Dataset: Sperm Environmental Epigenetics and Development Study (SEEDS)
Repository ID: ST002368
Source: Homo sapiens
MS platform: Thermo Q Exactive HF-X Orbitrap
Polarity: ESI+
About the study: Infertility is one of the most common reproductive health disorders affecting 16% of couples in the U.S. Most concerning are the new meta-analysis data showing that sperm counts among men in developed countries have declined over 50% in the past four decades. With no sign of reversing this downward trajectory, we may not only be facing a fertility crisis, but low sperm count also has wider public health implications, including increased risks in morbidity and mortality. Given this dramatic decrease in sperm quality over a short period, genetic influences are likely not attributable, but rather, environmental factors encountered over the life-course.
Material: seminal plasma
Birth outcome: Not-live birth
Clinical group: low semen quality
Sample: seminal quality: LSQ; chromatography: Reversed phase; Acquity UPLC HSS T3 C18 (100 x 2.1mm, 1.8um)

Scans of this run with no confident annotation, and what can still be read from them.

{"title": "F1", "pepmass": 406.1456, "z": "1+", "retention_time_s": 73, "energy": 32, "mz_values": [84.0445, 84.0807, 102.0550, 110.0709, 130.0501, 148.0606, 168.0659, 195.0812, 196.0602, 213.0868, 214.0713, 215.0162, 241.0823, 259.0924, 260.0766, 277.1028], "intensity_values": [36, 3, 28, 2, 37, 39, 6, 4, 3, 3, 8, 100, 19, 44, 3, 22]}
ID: Mass differences fit C5H7NO3 to 277.1028. Fragment formulas: 277.1028 C10H17N2O7+, 259.0924 C10H15N2O6+, 148.0606 C5H10NO4+, 130.0501 C5H8NO3+, 102.0550 C4H8NO2+, 84.0445 C4H6NO+. Ion formula C15H24N3O10+; adduct and structure open. Likely class: Carboxylic acids and derivatives.

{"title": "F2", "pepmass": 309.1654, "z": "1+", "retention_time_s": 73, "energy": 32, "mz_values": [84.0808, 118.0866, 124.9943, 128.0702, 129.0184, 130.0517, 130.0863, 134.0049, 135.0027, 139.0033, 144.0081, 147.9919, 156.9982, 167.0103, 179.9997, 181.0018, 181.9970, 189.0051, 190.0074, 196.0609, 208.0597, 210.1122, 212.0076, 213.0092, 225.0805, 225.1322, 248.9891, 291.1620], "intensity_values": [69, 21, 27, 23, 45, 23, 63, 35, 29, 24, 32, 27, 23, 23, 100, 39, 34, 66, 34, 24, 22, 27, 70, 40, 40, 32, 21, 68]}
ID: Ion formula C12H25N2O7+; adduct and structure open. This scan alone may not settle the call. The spectrum may be mixed.

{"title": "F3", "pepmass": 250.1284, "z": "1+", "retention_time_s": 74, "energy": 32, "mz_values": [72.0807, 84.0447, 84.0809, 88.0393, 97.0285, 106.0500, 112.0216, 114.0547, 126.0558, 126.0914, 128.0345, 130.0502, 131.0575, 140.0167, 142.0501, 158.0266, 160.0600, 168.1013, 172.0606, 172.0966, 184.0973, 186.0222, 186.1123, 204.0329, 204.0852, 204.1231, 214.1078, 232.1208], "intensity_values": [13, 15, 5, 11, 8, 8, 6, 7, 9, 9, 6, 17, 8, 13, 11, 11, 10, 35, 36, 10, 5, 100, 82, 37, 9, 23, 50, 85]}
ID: Mass differences fit 2 H2O to 214.1078, CH2O2 + H2O to 186.1123. Ion formula C10H20NO6+; adduct and structure open. This ion alone may not settle the call. The spectrum may be mixed.

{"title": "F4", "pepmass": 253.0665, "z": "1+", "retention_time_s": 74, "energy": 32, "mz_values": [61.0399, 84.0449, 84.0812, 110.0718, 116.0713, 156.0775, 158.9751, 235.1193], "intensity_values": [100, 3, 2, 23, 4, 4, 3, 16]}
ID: Best ion formula, uncertain: C7H13N2O8+.

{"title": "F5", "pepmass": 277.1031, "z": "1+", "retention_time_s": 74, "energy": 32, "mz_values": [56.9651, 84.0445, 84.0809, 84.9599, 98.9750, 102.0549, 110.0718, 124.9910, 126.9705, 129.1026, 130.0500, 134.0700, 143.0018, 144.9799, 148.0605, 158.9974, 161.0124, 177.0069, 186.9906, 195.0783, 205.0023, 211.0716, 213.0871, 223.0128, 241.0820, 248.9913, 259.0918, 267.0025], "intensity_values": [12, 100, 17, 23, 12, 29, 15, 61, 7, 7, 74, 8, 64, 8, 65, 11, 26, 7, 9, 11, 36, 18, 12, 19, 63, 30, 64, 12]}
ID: Mass differences fit H2O to 259.0918, 2 H2O to 241.0820, CH2O2 + H2O to 213.0871, C5H7NO3 to 148.0605. Fragments: 148.0605 C5H10NO4+, 130.0500 C5H8NO3+, 84.0445 C4H6NO+. Tentatively Glu-glu, NC(CCC(=O)O)C(=O)NC(CCC(=O)O)C(=O)O or a related isomer (C10H16N2O7, [M+H]+). Likely class: Carboxylic acids and derivatives.
Structure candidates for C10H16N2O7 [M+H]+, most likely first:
  Glu-glu, NC(CCC(=O)O)C(=O)NC(CCC(=O)O)C(=O)O, p=59%
  .gamma.-Glutamyl-L-glutamic Acid, NC(CCC(=O)NC(CCC(=O)O)C(=O)O)C(=O)O, p=3%
  not listed, p=38%

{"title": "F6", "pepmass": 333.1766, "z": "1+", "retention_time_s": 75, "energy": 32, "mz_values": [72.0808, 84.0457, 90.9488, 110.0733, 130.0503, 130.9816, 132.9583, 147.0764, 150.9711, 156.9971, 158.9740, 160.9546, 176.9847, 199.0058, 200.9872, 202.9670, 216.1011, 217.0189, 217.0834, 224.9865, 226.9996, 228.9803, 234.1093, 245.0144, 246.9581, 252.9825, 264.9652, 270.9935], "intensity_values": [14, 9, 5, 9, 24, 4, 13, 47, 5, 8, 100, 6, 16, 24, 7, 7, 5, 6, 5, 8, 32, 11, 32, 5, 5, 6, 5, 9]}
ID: Best ion formula, uncertain: C13H25N4O6+. The call may need more than this one scan. Much of the strong signal is not assigned to this ion.

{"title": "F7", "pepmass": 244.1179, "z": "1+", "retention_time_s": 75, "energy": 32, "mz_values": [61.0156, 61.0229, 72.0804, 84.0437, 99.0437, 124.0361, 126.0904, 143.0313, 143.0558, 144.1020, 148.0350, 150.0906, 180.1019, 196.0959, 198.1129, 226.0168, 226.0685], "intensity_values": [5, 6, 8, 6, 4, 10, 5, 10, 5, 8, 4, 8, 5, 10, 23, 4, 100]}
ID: Ion formula C11H18NO5+; adduct and structure open. This scan alone may not settle the call. The spectrum may be mixed.

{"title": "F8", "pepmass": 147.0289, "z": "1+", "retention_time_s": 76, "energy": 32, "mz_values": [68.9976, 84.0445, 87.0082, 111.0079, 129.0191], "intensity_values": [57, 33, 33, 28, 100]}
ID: Mass differences fit H2O to 129.0191, 2 H2O to 111.0079, C2H4O2 to 87.0082. Likely Acetonedicarboxylic acid, O=C(O)CC(=O)CC(=O)O (C5H6O5, [M+H]+).
Structure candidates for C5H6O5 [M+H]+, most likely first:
  Acetonedicarboxylic acid, O=C(O)CC(=O)CC(=O)O, p=81%
  not listed, p=19%

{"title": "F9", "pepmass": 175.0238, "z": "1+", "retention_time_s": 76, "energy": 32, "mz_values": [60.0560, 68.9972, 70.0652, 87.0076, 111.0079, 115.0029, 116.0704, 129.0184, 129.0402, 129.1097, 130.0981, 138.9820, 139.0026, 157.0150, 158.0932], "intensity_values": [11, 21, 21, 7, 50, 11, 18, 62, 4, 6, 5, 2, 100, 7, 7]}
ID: Mass differences fit 2 H2O to 139.0026, CH2O2 to 129.0184, C2H4O2 to 115.0029, CH2O2 + H2O to 111.0079. Fragments with one fitting formula: 129.0184 C5H5O4+, 115.0029 C4H3O4+, 111.0079 C5H3O3+, 87.0076 C3H3O3+.

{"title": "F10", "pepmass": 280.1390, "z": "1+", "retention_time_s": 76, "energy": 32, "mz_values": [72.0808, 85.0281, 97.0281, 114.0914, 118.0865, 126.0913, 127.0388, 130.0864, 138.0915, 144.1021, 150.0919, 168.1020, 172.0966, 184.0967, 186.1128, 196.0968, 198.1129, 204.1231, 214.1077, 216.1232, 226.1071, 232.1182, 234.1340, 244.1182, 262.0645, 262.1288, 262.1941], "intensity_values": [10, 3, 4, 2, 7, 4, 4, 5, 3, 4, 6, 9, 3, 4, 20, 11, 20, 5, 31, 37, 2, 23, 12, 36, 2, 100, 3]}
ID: Mass differences fit H2O to 262.1288, 2 H2O to 244.1182, CH2O2 to 234.1340, CH2O2 + H2O to 216.1232. Fragments: 262.1288 C11H20NO6+, 216.1232 C10H18NO4+. Tentatively CC(C)C(NC(C=O)C(O)C(O)C(O)CO)C(=O)O or a related isomer (C11H21NO7, [M+H]+). Likely class: Carboxylic acids and derivatives.
Structure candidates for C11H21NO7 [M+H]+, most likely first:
  CC(C)C(NC(C=O)C(O)C(O)C(O)CO)C(=O)O, p=20%
  CC(C)C(NCC(=O)C(O)C(O)C(O)CO)C(=O)O, p=5%
  N-(1-Deoxy-1-fructosyl)valine, CC(C)C(NCC1(O)OC(CO)C(O)C1O)C(=O)O, p=3%
  not listed, p=72%

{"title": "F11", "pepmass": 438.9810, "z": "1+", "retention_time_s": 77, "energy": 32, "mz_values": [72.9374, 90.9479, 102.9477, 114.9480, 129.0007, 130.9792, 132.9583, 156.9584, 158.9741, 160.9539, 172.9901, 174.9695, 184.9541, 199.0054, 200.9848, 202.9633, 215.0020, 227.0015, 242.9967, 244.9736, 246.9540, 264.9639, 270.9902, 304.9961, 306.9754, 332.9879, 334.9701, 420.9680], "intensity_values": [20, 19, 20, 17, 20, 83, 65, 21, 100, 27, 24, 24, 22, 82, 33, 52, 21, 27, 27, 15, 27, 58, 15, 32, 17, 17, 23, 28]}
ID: Likely inorganic or metal-containing ion.

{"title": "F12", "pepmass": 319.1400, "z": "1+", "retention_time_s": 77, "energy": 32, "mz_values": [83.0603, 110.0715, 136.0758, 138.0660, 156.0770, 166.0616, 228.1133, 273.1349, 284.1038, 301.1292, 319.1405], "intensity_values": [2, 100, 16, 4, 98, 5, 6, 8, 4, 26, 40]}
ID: Mass differences fit H2O to 301.1292. Likely YH dipeptide, NC(Cc1ccc(O)cc1)C(=O)NC(Cc1cnc[nH]1)C(=O)O or a close isomer (C15H18N4O4, [M+H]+). Likely class: Carboxylic acids and derivatives.
Structure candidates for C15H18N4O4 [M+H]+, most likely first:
  YH dipeptide, NC(Cc1ccc(O)cc1)C(=O)NC(Cc1cnc[nH]1)C(=O)O, p=76%
  not listed, p=24%

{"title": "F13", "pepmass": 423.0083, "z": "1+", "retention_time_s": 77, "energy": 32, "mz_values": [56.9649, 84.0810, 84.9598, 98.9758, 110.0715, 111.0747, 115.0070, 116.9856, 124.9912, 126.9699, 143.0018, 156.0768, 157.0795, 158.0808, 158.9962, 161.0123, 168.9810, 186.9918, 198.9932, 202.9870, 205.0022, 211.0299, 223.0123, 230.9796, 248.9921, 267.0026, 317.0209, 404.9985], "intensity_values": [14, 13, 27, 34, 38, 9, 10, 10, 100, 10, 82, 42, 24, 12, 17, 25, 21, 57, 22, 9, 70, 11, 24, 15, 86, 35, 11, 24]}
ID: Probably not a sample metabolite as such: calcium adduct ion, CaC13H14NO11Na+.

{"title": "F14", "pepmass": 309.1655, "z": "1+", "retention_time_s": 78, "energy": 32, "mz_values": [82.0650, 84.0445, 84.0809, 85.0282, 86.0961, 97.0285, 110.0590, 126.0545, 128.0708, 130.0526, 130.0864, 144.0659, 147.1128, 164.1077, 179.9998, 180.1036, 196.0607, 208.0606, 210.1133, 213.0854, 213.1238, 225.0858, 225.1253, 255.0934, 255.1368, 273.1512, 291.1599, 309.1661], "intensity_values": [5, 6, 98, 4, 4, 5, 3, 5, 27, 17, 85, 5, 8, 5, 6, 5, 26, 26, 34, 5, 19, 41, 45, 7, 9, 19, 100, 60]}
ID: C12H25N2O7+; most likely C12H24N2O7 as [M+H]+. No structure assigned. The spectrum may be mixed.
Structure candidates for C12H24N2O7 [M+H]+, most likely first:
  fructosyl-lysine, NC(CCCCNCC(=O)C(O)C(O)C(O)CO)C(=O)O, p=18%
  NC(CCCCNC(C=O)C(O)C(O)C(O)CO)C(=O)O, p=6%
  NCCCCC(N)C(=O)OC(C=O)C(O)C(O)C(O)CO, p=4%
  not listed, p=72%

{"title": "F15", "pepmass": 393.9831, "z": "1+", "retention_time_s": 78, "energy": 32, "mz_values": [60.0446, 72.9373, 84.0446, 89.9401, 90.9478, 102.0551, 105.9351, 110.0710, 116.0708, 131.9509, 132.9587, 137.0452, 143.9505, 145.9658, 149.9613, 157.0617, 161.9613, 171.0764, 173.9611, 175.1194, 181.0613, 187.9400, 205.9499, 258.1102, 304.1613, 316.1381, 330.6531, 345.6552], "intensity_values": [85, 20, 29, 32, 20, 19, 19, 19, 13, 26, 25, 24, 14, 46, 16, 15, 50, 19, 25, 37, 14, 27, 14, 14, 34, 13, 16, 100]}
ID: Likely inorganic or metal-containing ion. The spectrum may be mixed.

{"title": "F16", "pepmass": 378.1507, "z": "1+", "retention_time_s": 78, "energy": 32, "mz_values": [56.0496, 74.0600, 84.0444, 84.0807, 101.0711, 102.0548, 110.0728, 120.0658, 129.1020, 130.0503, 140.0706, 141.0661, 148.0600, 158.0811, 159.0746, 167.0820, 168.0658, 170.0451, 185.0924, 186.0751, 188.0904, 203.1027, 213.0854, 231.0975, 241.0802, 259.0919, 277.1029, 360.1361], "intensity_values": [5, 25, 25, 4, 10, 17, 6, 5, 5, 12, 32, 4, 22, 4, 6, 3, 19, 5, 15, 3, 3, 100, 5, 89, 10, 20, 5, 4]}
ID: Assigned ions: 231.0975 C9H15N2O5+, 203.1027 C8H15N2O4+, 140.0706 C7H10NO2+, 84.0444 C4H6NO+. Tentatively Thr-Glu-Glu, CC(O)C(N)C(=O)NC(CCC(=O)O)C(=O)NC(CCC(=O)O)C(=O)O or a related isomer (C14H23N3O9, [M+H]+).
Structure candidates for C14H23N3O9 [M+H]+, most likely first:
  Thr-Glu-Glu, CC(O)C(N)C(=O)NC(CCC(=O)O)C(=O)NC(CCC(=O)O)C(=O)O, p=35%
  not listed, p=65%

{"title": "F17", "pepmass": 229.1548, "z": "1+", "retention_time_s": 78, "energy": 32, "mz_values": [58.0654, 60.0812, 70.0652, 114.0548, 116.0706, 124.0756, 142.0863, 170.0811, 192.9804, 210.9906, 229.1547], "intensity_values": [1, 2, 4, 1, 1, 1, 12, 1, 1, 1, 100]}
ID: Likely Tmap, CC(C(=O)N1CCCC1C(=O)[O-])[N+](C)(C)C (C11H21N2O3, [M]+).
Structure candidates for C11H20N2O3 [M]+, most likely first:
  Tmap, CC(C(=O)N1CCCC1C(=O)[O-])[N+](C)(C)C, p=70%
  not listed, p=30%

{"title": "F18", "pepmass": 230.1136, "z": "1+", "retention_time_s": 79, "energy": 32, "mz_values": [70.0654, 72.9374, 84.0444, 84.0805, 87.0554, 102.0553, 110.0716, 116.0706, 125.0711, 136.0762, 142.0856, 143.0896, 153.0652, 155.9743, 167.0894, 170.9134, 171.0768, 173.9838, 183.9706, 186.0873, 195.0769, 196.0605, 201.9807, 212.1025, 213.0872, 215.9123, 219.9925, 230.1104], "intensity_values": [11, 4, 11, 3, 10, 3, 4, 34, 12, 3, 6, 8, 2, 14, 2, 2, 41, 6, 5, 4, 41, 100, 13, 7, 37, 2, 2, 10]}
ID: Mass differences fit NH3 to 213.0872, H2O + NH3 to 195.0769. Peaks explained: 195.0769 C9H11N2O3+, 171.0768 C7H11N2O3+. Ion formula C9H16N3O4+; adduct and structure open. Likely class: Carboxylic acids and derivatives.

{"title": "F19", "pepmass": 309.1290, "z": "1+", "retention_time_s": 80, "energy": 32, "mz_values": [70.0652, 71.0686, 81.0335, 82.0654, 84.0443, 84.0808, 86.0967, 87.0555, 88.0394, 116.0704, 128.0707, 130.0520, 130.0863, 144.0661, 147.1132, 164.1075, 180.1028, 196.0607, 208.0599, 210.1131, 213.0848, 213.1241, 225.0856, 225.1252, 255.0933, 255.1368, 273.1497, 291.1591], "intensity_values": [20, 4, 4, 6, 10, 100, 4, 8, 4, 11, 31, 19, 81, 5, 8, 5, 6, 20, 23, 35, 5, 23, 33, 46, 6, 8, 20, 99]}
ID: Assigned ions: 213.1241 C10H17N2O3+, 208.0599 C10H10NO4+, 130.0863 C6H12NO2+, 128.0707 C6H10NO2+, 84.0808 C5H10N+, 70.0652 C4H8N+. C11H21N2O8+; most likely C11H20N2O8 as [M+H]+. No structure assigned. The spectrum may be mixed.
